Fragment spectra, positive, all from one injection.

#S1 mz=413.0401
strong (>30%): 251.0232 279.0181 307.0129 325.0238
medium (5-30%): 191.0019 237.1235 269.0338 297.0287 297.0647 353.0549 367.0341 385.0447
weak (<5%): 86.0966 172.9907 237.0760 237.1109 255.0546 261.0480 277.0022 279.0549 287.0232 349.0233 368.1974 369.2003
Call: Candidate ion formulas, none certain: C18H15NaO8P+ (90% of fragment height). Mass differences fit CH2O2 to 367.0341. CE 15.

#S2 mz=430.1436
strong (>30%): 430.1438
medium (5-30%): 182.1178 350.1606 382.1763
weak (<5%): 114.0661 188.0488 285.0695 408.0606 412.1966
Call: Likely formula C21H23N3O5S ([M+H]+, ion C21H24N3O5S+). Estimated probability 0.77. CE 15.
Annotated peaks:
  m/z 430.1438 C21H24N3O5S+ precursor
  m/z 382.1763 C21H24N3O4+ (loss of OS)
  m/z 285.0695 C15H13N2O2S+ (loss of C6H11NO3)
  m/z 182.1178 C10H16NO2+
  m/z 114.0661 C4H8N3O+
Chance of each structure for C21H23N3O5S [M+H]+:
  O=C(O)COCCN1CCN(C2=Nc3ccc(O)cc3S(=O)c3ccccc32)CC1 (in silico) 17%
  other 83%

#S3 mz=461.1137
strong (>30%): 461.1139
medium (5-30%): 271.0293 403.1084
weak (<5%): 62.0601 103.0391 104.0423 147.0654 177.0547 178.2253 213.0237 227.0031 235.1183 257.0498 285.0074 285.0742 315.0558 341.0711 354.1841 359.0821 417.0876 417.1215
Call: Mass differences fit C6H10O4 to 315.0558. Low-mass fragments fit 103.0391 C4H7O3+, 62.0601 C2H8NO+. CE 20.

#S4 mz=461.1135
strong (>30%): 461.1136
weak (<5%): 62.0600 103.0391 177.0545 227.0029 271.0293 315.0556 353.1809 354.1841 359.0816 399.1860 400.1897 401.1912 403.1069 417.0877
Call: Mass differences fit C6H10O4 to 315.0556. Low-mass fragments fit 103.0391 C4H7O3+, 62.0600 C2H8NO+. CE 15.

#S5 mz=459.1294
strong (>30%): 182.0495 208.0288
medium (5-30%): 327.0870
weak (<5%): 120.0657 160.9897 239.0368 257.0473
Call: Likely CSc1nc(NC(=O)NC(C(=O)O)C(C)O)c2ncn(C3OC(CO)C(O)C3O)c2n1 (C16H22N6O8S, [M+H]+). Class: Purine nucleosides. Estimated probability 0.74. CE 40.
Annotated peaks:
  m/z 327.0870 C11H15N6O4S+ (loss of C5H8O4)
  m/z 208.0288 C7H6N5OS+
  m/z 182.0495 C6H8N5S+
Chance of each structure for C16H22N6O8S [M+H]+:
  CSc1nc(NC(=O)NC(C(=O)O)C(C)O)c2ncn(C3OC(CO)C(O)C3O)c2n1 74%
  other 26%

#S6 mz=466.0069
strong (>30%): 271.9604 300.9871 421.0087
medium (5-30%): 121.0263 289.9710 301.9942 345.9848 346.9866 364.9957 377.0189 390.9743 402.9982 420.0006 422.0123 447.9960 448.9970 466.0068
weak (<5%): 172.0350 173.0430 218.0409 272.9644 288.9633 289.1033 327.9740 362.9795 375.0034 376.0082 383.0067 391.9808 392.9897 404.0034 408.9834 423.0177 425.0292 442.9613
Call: Mass differences fit CH2O2 to 420.0006, C2H5NO2 to 390.9743. CE 25.

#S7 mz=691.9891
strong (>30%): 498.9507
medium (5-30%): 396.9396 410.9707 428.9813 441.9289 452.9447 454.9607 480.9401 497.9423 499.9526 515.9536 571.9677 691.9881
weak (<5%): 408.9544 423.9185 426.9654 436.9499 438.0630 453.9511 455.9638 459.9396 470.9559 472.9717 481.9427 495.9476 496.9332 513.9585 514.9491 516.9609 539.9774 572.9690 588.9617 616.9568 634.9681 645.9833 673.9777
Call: Reads as inorganic or metal-containing ion. Estimated probability 0.80. CE 25.

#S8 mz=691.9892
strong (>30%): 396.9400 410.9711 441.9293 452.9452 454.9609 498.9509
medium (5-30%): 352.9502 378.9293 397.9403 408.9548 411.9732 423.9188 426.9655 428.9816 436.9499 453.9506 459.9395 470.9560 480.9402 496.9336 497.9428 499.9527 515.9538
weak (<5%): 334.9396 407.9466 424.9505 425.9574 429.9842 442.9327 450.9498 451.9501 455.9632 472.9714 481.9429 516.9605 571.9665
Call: Reads as inorganic or metal-containing ion. Estimated probability 0.65. CE 30.

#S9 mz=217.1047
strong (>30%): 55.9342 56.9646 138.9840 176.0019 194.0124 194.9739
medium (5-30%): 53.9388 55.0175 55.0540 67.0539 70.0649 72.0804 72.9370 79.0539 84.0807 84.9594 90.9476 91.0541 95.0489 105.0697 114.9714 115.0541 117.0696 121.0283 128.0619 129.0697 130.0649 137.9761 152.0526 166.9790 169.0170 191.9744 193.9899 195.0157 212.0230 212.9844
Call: Low-mass fragments fit 129.0697 C10H9+, 117.0696 C9H9+, 115.0541 C9H7+, 105.0697 C8H9+, 91.0541 C7H7+, 84.0807 C5H10N+, 79.0539 C6H7+, 70.0649 C4H8N+, 67.0539 C5H7+, 55.0540 C4H7+. Often a marker: 91.0541 (benzyl or tropylium), 84.0807 (lysine or pipecolate immonium); isomers are possible. CE 50.

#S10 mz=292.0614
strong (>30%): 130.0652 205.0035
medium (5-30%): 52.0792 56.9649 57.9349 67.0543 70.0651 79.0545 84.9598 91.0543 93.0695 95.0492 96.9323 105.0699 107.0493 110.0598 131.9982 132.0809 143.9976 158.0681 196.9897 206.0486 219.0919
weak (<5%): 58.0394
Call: Likely formula C12H15NO4S ([M+Na]+, ion C12H15NNaO4S+). Class: Carboxylic acids and derivatives. This scan alone may not settle the call. Estimated probability 0.90. CE 60.
Annotated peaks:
  m/z 206.0486 C7H12NO4S+ (loss of C5H3Na)
  m/z 196.9897 C8H5O4S+ (loss of C4H10NNa)
  m/z 132.0809 C9H10N+ (loss of C3H5NaO4S)
  m/z 130.0652 C9H8N+ (loss of C3H7NaO4S)
  m/z 110.0598 C6H8NO+ (loss of C6H7NaO3S)
  m/z 107.0493 C7H7O+ (loss of C5H8NNaO3S)
  m/z 105.0699 C8H9+ (loss of C4H6NNaO4S)
  m/z 95.0492 C6H7O+ (loss of C6H8NNaO3S)
  m/z 93.0695 C7H9+ (loss of C5H6NNaO4S)
  m/z 91.0543 C7H7+
  m/z 79.0545 C6H7+
  m/z 70.0651 C4H8N+
  m/z 67.0543 C5H7+
Chance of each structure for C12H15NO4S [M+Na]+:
  CC(=O)NC(CSCc1ccc(O)cc1)C(=O)O 14%
  CC(=O)NC(CSCc1ccccc1O)C(=O)O (in silico) 3%
  other 83%

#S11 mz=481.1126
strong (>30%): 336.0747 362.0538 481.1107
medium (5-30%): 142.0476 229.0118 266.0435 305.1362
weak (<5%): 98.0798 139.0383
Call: Likely formula C16H22N6O8S ([M+Na]+, ion C16H22N6NaO8S+). Class: Purine nucleosides. Estimated probability 0.83. CE 15.
Annotated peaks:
  m/z 481.1107 C16H22N6NaO8S+ precursor
  m/z 362.0538 C12H13N5NaO5S+ (loss of C4H9NO3)
  m/z 142.0476 C4H9NNaO3+
  m/z 139.0383 C7H7O3+
Chance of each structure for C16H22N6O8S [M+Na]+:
  CSc1nc(NC(=O)NC(C(=O)O)C(C)O)c2ncn(C3OC(CO)C(O)C3O)c2n1 48%
  CSc1nc(NC(=O)NC(C(=O)O)C(C)O)c2ncn(C3(CO)OCC(O)C3O)c2n1 3%
  other 49%

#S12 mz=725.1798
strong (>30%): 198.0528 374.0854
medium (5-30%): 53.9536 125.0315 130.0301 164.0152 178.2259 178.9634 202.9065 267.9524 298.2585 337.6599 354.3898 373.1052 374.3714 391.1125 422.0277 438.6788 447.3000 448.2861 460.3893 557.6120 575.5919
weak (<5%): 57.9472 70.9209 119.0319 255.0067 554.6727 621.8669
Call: Ion formula probably C32H34N2NaO16+. This scan alone may not settle the call. Estimated probability 0.83. CE 20.
Annotated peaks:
  m/z 374.0854 C16H17NNaO8+
  m/z 373.1052 C21H18NaO5+
  m/z 198.0528 C10H9NNaO2+
  m/z 125.0315 C3H6N2NaO2+

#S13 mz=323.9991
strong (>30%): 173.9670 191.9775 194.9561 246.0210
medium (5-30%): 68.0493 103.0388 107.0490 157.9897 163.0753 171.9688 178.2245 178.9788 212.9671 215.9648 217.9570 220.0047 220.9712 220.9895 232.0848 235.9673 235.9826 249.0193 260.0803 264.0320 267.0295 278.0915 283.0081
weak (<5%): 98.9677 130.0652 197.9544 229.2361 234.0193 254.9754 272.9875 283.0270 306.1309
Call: Probably not a sample metabolite as such: iron adduct ion, FeC12H14NO4S+. Estimated probability 0.57. CE 25.

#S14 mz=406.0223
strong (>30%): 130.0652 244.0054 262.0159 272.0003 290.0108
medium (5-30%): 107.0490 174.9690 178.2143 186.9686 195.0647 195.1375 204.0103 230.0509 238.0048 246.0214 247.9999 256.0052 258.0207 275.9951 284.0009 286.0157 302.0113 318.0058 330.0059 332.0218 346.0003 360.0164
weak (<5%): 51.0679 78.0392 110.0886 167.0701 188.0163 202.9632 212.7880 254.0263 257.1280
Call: Mass differences fit C2H4O2 to 346.0003. Low-mass fragments fit 130.0652 C9H8N+, 107.0490 C7H7O+. Often a marker: 130.0652 (indole methylene); isomers are possible. CE 25.

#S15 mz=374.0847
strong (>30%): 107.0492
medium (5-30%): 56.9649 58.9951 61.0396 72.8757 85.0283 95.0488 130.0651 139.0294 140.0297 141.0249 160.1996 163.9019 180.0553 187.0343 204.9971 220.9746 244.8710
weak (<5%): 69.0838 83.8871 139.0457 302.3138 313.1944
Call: Likely formula C16H17NO8 ([M+Na]+, ion C16H17NNaO8+). This scan alone may not settle the call. Estimated probability 0.88. CE 60.
Annotated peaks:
  m/z 130.0651 C9H8N+
  m/z 107.0492 C7H7O+
  m/z 95.0488 C6H7O+
  m/z 85.0283 C4H5O2+

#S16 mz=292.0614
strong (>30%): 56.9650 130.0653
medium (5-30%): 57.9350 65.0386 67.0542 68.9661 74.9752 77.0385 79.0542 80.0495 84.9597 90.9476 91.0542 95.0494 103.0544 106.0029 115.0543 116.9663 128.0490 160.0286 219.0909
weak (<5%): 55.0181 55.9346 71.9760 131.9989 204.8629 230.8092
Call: Likely formula C12H15NO4S ([M+Na]+, ion C12H15NNaO4S+). Class: Carboxylic acids and derivatives. This scan alone may not settle the call. Estimated probability 0.90. CE 80.
Annotated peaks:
  m/z 130.0653 C9H8N+ (loss of C3H7NaO4S)
  m/z 128.0490 C9H6N+ (loss of C3H9NaO4S)
  m/z 115.0543 C9H7+ (loss of C3H8NNaO4S)
  m/z 103.0544 C8H7+ (loss of C4H8NNaO4S)
  m/z 95.0494 C6H7O+ (loss of C6H8NNaO3S)
  m/z 91.0542 C7H7+
  m/z 80.0495 C5H6N+
  m/z 79.0542 C6H7+
  m/z 77.0385 C6H5+
  m/z 67.0542 C5H7+
  m/z 65.0386 C5H5+
Chance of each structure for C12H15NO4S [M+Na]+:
  CC(=O)NC(CSCc1ccc(O)cc1)C(=O)O 14%
  CC(=O)NC(CSCc1ccccc1O)C(=O)O (in silico) 3%
  other 83%

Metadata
Study organism: Homo sapiens
Data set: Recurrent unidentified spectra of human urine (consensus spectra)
